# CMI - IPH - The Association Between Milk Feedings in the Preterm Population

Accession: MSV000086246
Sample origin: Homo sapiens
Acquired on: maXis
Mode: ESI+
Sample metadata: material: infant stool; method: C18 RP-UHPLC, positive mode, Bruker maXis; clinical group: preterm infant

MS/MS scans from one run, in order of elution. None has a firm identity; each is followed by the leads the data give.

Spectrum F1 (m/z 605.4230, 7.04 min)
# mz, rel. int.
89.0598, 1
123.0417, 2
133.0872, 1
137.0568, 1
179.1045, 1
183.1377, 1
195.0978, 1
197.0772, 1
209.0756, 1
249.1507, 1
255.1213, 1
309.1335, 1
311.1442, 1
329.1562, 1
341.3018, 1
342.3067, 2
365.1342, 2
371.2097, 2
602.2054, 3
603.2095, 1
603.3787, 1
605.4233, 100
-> Fragment formulas: 183.1377 C11H19O2+, 89.0598 C4H9O2+. Tentative composition C30H62NaO10+.

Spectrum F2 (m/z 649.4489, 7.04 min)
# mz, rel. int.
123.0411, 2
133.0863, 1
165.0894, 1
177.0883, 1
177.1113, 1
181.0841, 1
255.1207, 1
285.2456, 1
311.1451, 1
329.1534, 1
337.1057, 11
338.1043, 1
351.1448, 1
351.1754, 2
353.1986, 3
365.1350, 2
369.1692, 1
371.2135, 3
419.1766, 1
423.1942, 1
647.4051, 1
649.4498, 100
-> Small ions: 133.0863 C6H13O3+.

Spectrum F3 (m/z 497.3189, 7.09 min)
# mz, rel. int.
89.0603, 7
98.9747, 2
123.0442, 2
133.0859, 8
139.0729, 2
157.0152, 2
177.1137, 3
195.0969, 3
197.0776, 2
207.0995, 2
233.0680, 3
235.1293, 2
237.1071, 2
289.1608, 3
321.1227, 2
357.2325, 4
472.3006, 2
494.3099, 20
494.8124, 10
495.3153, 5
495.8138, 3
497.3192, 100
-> Small ions: 133.0859 C6H13O3+, 123.0442 C7H7O2+. Possible markers: 133.0859 (polyethylene glycol unit).

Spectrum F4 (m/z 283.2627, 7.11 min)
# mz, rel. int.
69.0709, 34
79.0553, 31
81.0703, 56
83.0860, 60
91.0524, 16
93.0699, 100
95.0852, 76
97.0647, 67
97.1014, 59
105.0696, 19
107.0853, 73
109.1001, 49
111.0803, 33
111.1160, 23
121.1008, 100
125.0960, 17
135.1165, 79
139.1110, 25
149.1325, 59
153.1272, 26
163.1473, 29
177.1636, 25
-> Fragments: 135.1165 C10H15+, 121.1008 C9H13+, 95.0852 C7H11+, 93.0699 C7H9+. C18H35O2+; most likely C18H34O2 as [M+H]+. No structure assigned. Likely class: Fatty Acyls. Confidence 0.86.

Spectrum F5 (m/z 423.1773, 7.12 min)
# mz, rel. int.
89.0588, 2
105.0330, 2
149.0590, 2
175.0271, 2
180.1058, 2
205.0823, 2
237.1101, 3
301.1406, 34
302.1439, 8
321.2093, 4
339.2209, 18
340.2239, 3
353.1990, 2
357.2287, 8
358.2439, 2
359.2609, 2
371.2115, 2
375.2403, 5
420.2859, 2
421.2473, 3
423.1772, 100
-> Fragments: 301.1406 C16H22NaO4+, 237.1101 C11H18NaO4+, 105.0330 C7H5O+. C23H28NaO6+; most likely C23H28O6 as [M+Na]+. No structure assigned.

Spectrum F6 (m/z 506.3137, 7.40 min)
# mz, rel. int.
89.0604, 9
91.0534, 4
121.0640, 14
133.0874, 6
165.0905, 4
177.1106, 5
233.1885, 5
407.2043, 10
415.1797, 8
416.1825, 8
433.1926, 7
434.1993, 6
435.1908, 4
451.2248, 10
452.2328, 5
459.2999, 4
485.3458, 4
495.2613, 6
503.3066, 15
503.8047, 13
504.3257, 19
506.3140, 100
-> No annotation.

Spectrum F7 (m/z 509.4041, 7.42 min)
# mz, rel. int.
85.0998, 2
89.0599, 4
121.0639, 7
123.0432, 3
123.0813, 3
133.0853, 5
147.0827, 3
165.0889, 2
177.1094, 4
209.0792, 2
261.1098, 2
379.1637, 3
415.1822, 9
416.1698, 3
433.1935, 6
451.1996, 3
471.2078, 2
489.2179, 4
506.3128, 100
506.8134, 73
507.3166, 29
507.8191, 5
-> Ion formula C27H57O8+; adduct and structure open. A better scan would help confirm this. Some main peaks are unassigned, so the spectrum may be mixed.

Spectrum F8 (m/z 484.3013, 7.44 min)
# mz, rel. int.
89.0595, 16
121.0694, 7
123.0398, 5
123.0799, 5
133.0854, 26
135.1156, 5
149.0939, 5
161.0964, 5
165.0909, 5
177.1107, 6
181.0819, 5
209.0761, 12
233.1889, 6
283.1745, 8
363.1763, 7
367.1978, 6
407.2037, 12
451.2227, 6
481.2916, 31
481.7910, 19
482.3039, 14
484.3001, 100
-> Small ions: 133.0854 C6H13O3+, 123.0799 C8H11O+, 89.0595 C4H9O2+. Possible markers: 133.0854 (polyethylene glycol unit), 89.0595 (polyethylene glycol unit).

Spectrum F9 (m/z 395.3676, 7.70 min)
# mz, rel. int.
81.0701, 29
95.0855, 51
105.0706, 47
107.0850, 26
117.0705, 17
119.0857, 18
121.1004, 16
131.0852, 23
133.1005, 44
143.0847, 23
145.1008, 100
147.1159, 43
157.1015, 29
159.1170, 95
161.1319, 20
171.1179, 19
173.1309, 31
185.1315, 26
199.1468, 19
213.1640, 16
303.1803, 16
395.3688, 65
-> Assigned ions: 159.1170 C12H15+, 145.1008 C11H13+, 95.0855 C7H11+. Tentative composition C29H47+. Likely class: Steroids and steroid derivatives. Confidence 0.88.
Chance of each structure: Ikshusterol, CCC(CCC(C)C1CCC2C3C(O)C=C4CC(O)CCC4(C)C3CCC12C)C(C)C as [M+H-2H2O]+ (0.19); Stigmast-4-ene-3,6-diol, CCC(CCC(C)C1CCC2C3CC(O)C4=CC(O)CCC4(C)C3CCC12C)C(C)C as [M+H-2H2O]+ (0.04); CCC(CCC(C)C1CCC2C3C=CC4=CC=CCC4(C)C3CCC12C)C(C)C as [M+H]+ (0.04); none of these (0.73)

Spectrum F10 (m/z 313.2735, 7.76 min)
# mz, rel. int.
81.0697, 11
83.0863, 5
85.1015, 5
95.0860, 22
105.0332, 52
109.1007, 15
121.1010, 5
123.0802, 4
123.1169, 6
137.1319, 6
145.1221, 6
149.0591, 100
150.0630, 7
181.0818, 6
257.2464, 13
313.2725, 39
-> Ion formula C19H37O3+; adduct and structure open. A better scan would help confirm this.

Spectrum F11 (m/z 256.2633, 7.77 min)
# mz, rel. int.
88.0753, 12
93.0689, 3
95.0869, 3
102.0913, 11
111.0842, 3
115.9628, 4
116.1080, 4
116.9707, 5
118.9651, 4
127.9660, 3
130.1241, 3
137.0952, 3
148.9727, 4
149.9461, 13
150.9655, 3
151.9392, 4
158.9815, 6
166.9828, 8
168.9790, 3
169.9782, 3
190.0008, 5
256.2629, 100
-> Peaks explained: 102.0913 C5H12NO+, 93.0689 C7H9+, 88.0753 C4H10NO+. Tentative composition C16H34NO+.

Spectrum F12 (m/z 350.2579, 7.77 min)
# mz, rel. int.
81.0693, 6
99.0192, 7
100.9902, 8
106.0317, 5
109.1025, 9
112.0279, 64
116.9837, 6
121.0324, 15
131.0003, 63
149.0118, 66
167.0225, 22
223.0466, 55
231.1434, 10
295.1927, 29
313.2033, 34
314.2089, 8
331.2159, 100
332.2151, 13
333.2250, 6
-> Small ions: 99.0192 C3H3N2O2+, 81.0693 C6H9+.

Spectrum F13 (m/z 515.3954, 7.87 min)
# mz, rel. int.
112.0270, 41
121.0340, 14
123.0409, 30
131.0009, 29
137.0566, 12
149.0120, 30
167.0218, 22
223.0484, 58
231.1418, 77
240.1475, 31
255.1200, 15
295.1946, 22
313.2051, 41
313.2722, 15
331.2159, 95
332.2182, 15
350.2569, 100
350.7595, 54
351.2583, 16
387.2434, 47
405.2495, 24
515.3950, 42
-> Unknown.

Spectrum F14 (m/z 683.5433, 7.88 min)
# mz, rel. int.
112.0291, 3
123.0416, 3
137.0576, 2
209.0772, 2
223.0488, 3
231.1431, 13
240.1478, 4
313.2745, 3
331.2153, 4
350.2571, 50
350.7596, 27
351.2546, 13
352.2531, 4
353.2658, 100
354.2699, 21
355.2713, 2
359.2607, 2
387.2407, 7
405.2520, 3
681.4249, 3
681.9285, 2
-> Ion formula C38H76NaO8+; adduct and structure open. A better scan would help confirm this. Confidence 0.97.

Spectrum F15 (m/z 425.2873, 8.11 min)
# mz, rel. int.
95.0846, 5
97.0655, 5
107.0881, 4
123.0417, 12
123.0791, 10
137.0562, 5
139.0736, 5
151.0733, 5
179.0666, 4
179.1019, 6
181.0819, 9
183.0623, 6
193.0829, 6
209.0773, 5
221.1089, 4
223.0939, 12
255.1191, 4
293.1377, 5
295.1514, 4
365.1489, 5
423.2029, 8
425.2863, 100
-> Peaks explained: 223.0939 C10H16NaO4+, 193.0829 C9H14NaO3+, 183.0623 C7H12NaO4+, 123.0417 C5H8NaO2+. Tentative composition C22H42NaO6+. Confidence 0.66.
Chance of each structure for C22H42O6 [M+Na]+: Span 40, CCCCCCCCCCCCCCCC(=O)OCC(O)C1OCC(O)C1O (0.28); none of these (0.72)

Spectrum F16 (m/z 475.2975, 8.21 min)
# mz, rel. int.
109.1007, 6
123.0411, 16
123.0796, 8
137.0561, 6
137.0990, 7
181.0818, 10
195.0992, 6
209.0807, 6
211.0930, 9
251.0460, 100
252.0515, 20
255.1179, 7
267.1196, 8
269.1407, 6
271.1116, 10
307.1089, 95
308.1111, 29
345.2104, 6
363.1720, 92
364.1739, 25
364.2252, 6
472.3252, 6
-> Main product ions: 363.1720 C20H28O4P+, 307.1089 C16H20O4P+, 251.0460 C12H12O4P+. C28H44O4P+; most likely C28H43O4P as [M+H]+. No structure assigned. Likely class: Organic phosphoric acids and derivatives. Confidence 0.87.
Chance of each structure for C28H43O4P [M+H]+: bis(2,4-ditert-butylphenyl) hydrogen phosphate, CC(C)(C)c1ccc(OP(=O)(O)Oc2ccc(C(C)(C)C)cc2C(C)(C)C)c(C(C)(C)C)c1 (0.30); bis(2,6-ditert-butylphenyl) hydrogen phosphate, CC(C)(C)c1cccc(C(C)(C)C)c1OP(=O)(O)Oc1c(C(C)(C)C)cccc1C(C)(C)C (0.07); CC(C)(C)CC(C)(C)c1ccc(OP(=O)(O)Oc2ccc(C(C)(C)CC(C)(C)C)cc2)cc1 (0.04); bis(3,5-ditert-butylphenyl) hydrogen phosphate, CC(C)(C)c1cc(OP(=O)(O)Oc2cc(C(C)(C)C)cc(C(C)(C)C)c2)cc(C(C)(C)C)c1 (0.03); none of these (0.56)

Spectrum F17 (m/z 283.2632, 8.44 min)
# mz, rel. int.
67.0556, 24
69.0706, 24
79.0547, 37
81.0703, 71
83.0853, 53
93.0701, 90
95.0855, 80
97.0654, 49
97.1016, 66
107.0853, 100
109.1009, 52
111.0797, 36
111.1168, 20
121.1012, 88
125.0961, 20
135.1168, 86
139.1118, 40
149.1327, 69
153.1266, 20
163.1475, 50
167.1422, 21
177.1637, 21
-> Fragments: 135.1168 C10H15+, 121.1012 C9H13+, 107.0853 C8H11+, 95.0855 C7H11+, 93.0701 C7H9+, 81.0703 C6H9+. C18H35O2+; most likely C18H34O2 as [M+H]+. No structure assigned. Likely class: Fatty Acyls. Confidence 0.86.

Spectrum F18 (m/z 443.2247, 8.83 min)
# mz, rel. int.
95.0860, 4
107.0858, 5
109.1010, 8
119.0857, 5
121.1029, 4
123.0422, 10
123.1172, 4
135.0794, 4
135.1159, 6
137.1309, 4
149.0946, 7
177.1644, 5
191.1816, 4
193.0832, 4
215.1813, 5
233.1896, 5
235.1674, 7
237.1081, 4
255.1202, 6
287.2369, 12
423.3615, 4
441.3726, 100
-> Small ions: 119.0857 C9H11+, 109.1010 C8H13+, 107.0858 C8H11+.

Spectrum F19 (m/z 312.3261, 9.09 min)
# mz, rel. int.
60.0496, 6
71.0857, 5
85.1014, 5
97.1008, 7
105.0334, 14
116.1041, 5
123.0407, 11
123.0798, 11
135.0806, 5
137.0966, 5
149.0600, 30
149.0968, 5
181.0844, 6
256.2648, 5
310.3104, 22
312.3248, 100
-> Assigned ions: 97.1008 C7H13+, 85.1014 C6H13+, 71.0857 C5H11+. Tentative composition C20H42NO+.

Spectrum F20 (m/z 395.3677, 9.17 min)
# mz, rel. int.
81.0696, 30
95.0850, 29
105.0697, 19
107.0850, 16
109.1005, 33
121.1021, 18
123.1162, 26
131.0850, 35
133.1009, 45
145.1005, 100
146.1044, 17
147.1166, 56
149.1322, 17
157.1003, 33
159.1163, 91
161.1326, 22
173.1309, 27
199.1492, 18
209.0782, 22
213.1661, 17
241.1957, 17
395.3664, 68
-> Main product ions: 159.1163 C12H15+, 147.1166 C11H15+, 145.1005 C11H13+, 133.1009 C10H13+. Tentative composition C29H47+. Likely class: Steroids and steroid derivatives. Confidence 0.88.
Chance of each structure: Ikshusterol, CCC(CCC(C)C1CCC2C3C(O)C=C4CC(O)CCC4(C)C3CCC12C)C(C)C as [M+H-2H2O]+ (0.19); Stigmast-4-ene-3,6-diol, CCC(CCC(C)C1CCC2C3CC(O)C4=CC(O)CCC4(C)C3CCC12C)C(C)C as [M+H-2H2O]+ (0.04); CCC(CCC(C)C1CCC2C3C=CC4=CC=CCC4(C)C3CCC12C)C(C)C as [M+H]+ (0.04); none of these (0.73)

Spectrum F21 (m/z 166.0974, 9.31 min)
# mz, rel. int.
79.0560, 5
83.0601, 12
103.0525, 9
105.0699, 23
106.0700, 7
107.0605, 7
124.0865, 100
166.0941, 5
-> Precursor loses C2H2O to 124.0865. Assigned ions: 124.0865 C6H10N3+, 107.0605 C6H7N2+, 83.0601 C4H7N2+. Tentative composition C8H12N3O+. Confidence 0.63.

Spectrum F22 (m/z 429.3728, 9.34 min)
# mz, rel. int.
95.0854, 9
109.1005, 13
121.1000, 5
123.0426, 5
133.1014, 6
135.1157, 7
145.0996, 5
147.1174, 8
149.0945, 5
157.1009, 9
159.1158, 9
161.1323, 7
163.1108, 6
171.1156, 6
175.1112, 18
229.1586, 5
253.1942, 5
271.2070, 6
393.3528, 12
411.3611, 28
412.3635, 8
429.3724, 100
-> Precursor loses H2O to 411.3611. Assigned ions: 411.3611 C29H47O+, 175.1112 C12H15O+, 159.1158 C12H15+, 157.1009 C12H13+, 109.1005 C8H13+, 95.0854 C7H11+. C29H49O2+; most likely C29H48O2 as [M+H]+. No structure assigned. Confidence 0.79.
Chance of each structure for C29H48O2 [M+H]+: CCC(CCC(C)C1CCC2C3C(=O)C=C4CC(O)CCC4(C)C3CCC12C)C(C)C (0.12); CCC(CCC(C)C1CCC2C3C(C=O)=C4CC(O)CCC4(C)C3CCC12C)C(C)C (0.08); Stigmastane-3,6-dione, CCC(CCC(C)C1CCC2C3CC(=O)C4CC(=O)CCC4(C)C3CCC12C)C(C)C (0.04); none of these (0.76)
